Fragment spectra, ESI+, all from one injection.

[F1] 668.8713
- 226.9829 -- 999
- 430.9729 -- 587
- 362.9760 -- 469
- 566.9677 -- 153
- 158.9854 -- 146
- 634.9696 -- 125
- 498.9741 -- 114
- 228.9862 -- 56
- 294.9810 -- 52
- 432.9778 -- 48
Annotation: Reads as inorganic or metal-containing ion. This scan alone may not settle the call. Estimated probability 0.73. Retention time: 788 s.

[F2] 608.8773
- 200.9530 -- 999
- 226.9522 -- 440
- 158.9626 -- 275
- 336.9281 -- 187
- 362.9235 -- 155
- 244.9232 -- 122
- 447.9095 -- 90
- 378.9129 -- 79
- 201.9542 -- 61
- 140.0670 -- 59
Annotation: Reads as inorganic or metal-containing ion. This scan alone may not settle the call. Estimated probability 0.78. Retention time: 791 s.

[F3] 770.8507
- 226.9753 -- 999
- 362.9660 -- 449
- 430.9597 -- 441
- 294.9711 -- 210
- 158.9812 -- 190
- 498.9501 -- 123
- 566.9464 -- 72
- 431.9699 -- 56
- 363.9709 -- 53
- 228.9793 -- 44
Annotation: Likely salt cluster ion: C11H7O18F6Na10+. This scan alone may not settle the call. Estimated probability 0.88. Retention time: 793 s.

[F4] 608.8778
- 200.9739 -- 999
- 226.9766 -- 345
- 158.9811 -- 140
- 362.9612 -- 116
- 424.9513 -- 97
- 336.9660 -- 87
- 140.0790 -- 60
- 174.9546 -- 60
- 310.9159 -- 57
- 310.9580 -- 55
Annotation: Reads as inorganic or metal-containing ion. This scan alone may not settle the call. Estimated probability 0.75. Retention time: 794 s.

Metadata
Study organism: Scleractinia
Mass spectrometer: maXis
Preparation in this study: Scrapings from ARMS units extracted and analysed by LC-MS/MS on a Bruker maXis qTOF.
Study design: Scrapings from autonomous reef monitoring structures (ARMS) deployed around Papua New Guinea along a known pH gradient were profiled by LC-MS. The study aims to relate the metabolomes of the reef communities to the pH gradient.
Material: ARMS unit scrapings
Method: maXis qTOF LC-MS
Setting: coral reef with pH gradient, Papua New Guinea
Dataset: Papua New Guinea pH gradient ARMS
Keywords: marine, coral, ARMS
Repository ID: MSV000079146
